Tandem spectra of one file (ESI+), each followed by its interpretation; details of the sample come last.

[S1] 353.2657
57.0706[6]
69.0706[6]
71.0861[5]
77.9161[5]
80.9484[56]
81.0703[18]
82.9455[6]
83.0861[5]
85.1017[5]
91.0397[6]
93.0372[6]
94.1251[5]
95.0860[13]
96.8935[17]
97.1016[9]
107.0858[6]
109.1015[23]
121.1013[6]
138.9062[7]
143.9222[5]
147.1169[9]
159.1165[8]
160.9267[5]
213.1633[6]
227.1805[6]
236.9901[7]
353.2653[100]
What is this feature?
Ion formula C19H38NaO4+; adduct and structure open. Another ion of the same compound would help confirm this. Observed at 16.0 min.

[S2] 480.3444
55.0550[7] "C4H7+"
57.0342[5] "C3H5O+"
57.0707[16] "C4H9+"
62.0608[100] "C2H8NO+"
66.9637[5]
66.9657[4]
67.0549[7] "C5H7+"
69.0706[18] "C5H9+"
71.0862[13] "C5H11+"
75.0447[21] "C3H7O2+"
81.0705[10] "C6H9+"
83.0861[24] "C6H11+"
85.0290[8] "C4H5O2+"
85.1017[10] "C6H13+"
95.0860[14] "C7H11+"
97.1016[26] "C7H13+"
98.9845[35] "H4O4P+"
104.1074[17] "C5H14NO+"
109.1015[7] "C8H13+"
111.1171[18] "C8H15+"
123.1168[5] "C9H15+"
124.0158[4]
125.1326[6] "C9H17+"
142.0264[11] "C2H9NO4P+"
155.0103[13] "C3H8O5P+"
173.0210[24] "C3H10O6P+"
184.0733[7] "C5H15NO4P+"
196.0730[6] "C6H15NO4P+"
341.3049[8] "C21H41O3+"
What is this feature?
Likely the lipid LPE O-19:1 (C24H50NO6P, [M+H]+). (p = 0.78). Observed at 16.0 min.

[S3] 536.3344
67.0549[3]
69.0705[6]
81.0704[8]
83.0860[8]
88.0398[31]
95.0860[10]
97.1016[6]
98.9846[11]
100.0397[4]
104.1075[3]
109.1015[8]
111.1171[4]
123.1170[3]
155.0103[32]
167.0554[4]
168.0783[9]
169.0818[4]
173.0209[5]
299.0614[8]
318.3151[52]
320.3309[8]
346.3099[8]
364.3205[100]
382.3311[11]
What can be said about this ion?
Ion formula probably C26H51NO8P+. Observed at 16.0 min.

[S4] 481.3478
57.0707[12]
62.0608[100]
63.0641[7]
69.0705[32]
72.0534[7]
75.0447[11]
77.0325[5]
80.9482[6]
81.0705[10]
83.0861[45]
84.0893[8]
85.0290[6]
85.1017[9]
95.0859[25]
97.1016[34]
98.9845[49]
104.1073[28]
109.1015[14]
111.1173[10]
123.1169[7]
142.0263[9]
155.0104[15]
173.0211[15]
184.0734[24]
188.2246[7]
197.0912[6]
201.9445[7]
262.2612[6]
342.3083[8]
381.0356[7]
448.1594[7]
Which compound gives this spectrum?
Likely the lipid LPE O-19:1 (C24H50NO6P, [M+H]+). What was isolated is the M+1 isotope of that ion. (p = 0.71). Observed at 16.0 min.

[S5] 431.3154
57.0707[12] "C4H9+"
69.0706[13] "C5H9+"
71.0862[10] "C5H11+"
79.0549[6] "C6H7+"
81.0704[64] "C6H9+"
83.0861[10] "C6H11+"
93.0703[9] "C7H9+"
95.0859[52] "C7H11+"
97.1016[7] "C7H13+"
98.9846[51]
105.0702[6] "C8H9+"
107.0859[10] "C8H11+"
109.1014[15] "C8H13+"
119.0858[6] "C9H11+"
121.0649[10] "C8H9O+"
121.1013[9] "C9H13+"
123.1171[10] "C9H15+"
131.0856[8] "C10H11+"
133.1013[7] "C10H13+"
135.1167[7] "C10H15+"
145.1012[13] "C11H13+"
147.0805[5] "C10H11O+"
173.0957[6] "C12H13O+"
189.0910[14] "C12H13O2+"
191.1065[9] "C12H15O2+"
193.1950[9] "C14H25+"
201.0913[7] "C13H13O2+"
283.1690[8]
303.2317[6] "C20H31O2+"
315.2302[6]
331.2624[5]
339.3040[8]
367.2995[17] "C26H39O+"
371.2940[9]
395.2940[31]
413.3046[100]
Annotation?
Ion formula C27H43O4+; adduct and structure open. (p = 0.99). Observed at 16.1 min.

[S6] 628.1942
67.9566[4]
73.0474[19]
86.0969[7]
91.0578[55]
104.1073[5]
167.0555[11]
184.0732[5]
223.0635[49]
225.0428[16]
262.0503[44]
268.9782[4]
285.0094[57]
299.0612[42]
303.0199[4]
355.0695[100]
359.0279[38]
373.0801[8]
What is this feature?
Reads as siloxane background ion. (p = 0.95). Observed at 16.1 min.

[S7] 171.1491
55.0550[3] "C4H7+"
57.0343[1]
58.0659[1]
69.0705[4] "C5H9+"
71.0498[2] "C4H7O+"
72.0451[20] "C3H6NO+"
83.0861[6] "C6H11+"
89.0714[45] "C3H9N2O+"
93.0703[2] "C7H9+"
95.0859[2] "C7H11+"
97.0652[2]
97.1016[3] "C7H13+"
107.0858[4] "C8H11+"
111.0806[2]
125.0598[2]
125.0962[4] "C8H13O+"
135.1168[2]
153.0910[4]
153.1274[2]
171.1491[100] "C9H19N2O+ (precursor)"
What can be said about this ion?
Tentatively 3-Cyclohexyl-1,1-dimethylurea, CN(C)C(=O)NC1CCCCC1 or a related isomer (C9H18N2O, [M+H]+). (p = 0.55). Observed at 16.1 min.
Possible structures for C9H18N2O [M+H]+ (probability): 0.30 3-Cyclohexyl-1,1-dimethylurea, CN(C)C(=O)NC1CCCCC1 | 0.70 not listed

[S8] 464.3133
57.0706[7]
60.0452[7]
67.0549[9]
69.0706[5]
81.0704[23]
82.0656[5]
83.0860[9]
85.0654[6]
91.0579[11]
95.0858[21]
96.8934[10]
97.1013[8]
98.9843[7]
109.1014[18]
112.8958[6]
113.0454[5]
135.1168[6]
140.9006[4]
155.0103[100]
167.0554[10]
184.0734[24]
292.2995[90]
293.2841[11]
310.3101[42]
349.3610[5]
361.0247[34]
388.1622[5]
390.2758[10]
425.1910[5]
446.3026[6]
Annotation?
Tentatively the lipid LPE O-18:2 (C23H46NO6P, [M+H]+). Observed at 16.1 min.

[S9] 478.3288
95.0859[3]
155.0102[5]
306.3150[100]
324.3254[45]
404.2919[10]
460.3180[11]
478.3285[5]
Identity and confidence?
Ion formula C24H49NO6P+; adduct and structure open. Observed at 16.1 min.

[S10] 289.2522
57.0706[16] "C4H9+"
67.0549[12] "C5H7+"
69.0705[5] "C5H9+"
71.0861[8] "C5H11+"
81.0704[17] "C6H9+"
83.0860[8] "C6H11+"
93.0703[12] "C7H9+"
95.0859[16] "C7H11+"
97.1016[6] "C7H13+"
105.0701[7] "C8H9+"
107.0858[13] "C8H11+"
109.1014[12] "C8H13+"
111.0807[6] "C7H11O+"
119.0857[8] "C9H11+"
121.1013[29] "C9H13+"
123.1170[7] "C9H15+"
131.0855[15] "C10H11+"
133.1011[11] "C10H13+"
135.1167[17] "C10H15+"
145.1010[19] "C11H13+"
147.1167[6] "C11H15+"
149.0961[7] "C10H13O+"
149.1324[8] "C11H17+"
159.1167[11] "C12H15+"
161.1324[8] "C12H17+"
163.1480[6] "C12H19+"
173.1323[17] "C13H17+"
175.1480[9] "C13H19+"
177.1635[6] "C13H21+"
187.1478[12] "C14H19+"
189.1633[8] "C14H21+"
191.1792[10] "C14H23+"
201.1637[6] "C15H21+"
205.1949[12] "C15H25+"
271.2415[78]
289.2520[100] "C20H33O+ (precursor)"
Annotation?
Ion formula C20H33O+; adduct and structure open. (p = 1.00). Observed at 16.2 min.

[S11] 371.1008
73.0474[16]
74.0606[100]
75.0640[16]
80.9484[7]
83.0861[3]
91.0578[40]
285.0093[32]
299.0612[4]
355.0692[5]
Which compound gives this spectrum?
Reads as metal adduct ion. (p = 0.95). Observed at 16.3 min.

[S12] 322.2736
55.0550[7] "C4H7+"
67.0056[45]
67.0076[13]
67.0549[33] "C5H7+"
69.0705[20] "C5H9+"
76.9972[5]
79.0549[7] "C6H7+"
80.9484[100]
81.0704[61] "C6H9+"
83.0859[11] "C6H11+"
86.0969[32]
91.0547[7] "C7H7+"
93.0704[44] "C7H9+"
95.0860[43] "C7H11+"
96.9221[8]
97.1016[10] "C7H13+"
98.9845[18]
100.0152[5]
101.0599[6] "C5H9O2+"
105.0703[10] "C8H9+"
107.0860[43] "C8H11+"
109.1014[37] "C8H13+"
119.0858[22] "C9H11+"
121.1014[66] "C9H13+"
123.1169[6] "C9H15+"
133.1013[11] "C10H13+"
135.1167[32] "C10H15+"
136.1771[6]
138.9064[9]
147.1170[12] "C11H15+"
149.1324[12] "C11H17+"
159.1167[6] "C12H15+"
163.1481[13] "C12H19+"
189.1628[5]
219.1790[5]
264.0648[6]
Identity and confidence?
Ion formula C20H36NO2+; adduct and structure open. (p = 1.00). Observed at 16.3 min.

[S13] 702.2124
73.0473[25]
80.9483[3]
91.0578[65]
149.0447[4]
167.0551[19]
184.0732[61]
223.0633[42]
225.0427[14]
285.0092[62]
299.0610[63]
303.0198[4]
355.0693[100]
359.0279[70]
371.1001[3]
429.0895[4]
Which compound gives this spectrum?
Reads as siloxane background ion. (p = 0.95). Observed at 16.3 min.

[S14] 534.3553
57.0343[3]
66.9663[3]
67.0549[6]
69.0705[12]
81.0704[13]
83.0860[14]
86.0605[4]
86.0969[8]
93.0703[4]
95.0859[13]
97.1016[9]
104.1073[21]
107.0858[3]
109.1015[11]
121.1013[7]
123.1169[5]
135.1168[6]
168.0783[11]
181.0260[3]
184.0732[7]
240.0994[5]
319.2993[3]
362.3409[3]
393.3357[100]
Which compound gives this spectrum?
Ion formula C27H53NO7P+; adduct and structure open. Observed at 16.3 min.

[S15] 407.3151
57.0705[4]
67.0548[11] "C5H7+"
69.0704[4] "C5H9+"
79.0548[3]
81.0704[17] "C6H9+"
83.0860[7] "C6H11+"
93.0702[3]
95.0860[21] "C7H11+"
97.1015[4]
105.0702[9] "C8H9+"
107.0858[11] "C8H11+"
109.1015[15] "C8H13+"
119.0858[10] "C9H11+"
121.1014[23] "C9H13+"
123.1170[10] "C9H15+"
131.0857[4] "C10H11+"
133.1012[20] "C10H13+"
135.1166[17] "C10H15+"
145.1010[4] "C11H13+"
147.1167[10] "C11H15+"
149.1323[9] "C11H17+"
161.1322[11] "C12H17+"
163.1481[9] "C12H19+"
173.1322[8] "C13H17+"
175.1479[8] "C13H19+"
177.1640[14] "C13H21+"
189.1633[13] "C14H21+"
191.1793[3]
203.1792[10] "C15H23+"
213.1637[3]
217.1947[3]
231.2105[3]
297.2572[10]
315.2678[100]
333.2798[4] "C22H37O2+"
407.3151[26] "C25H43O4+ (precursor)"
Which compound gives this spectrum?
Ion formula C25H43O4+; adduct and structure open. (p = 1.00). Observed at 16.4 min.

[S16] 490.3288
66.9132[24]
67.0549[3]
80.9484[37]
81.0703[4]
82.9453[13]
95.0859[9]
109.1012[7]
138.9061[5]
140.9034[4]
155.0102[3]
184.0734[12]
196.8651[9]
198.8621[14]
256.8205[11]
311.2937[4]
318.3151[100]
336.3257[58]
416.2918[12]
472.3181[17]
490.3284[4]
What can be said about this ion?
Ion formula probably C25H49NO6P+. Observed at 16.4 min.

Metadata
Organism listed for the study: Bathymodiolus antarcticus|1684310
Mass spectrometer: Q Exactive
Preparation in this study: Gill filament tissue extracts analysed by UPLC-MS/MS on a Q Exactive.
Sample metadata: material: gill filament
Dataset: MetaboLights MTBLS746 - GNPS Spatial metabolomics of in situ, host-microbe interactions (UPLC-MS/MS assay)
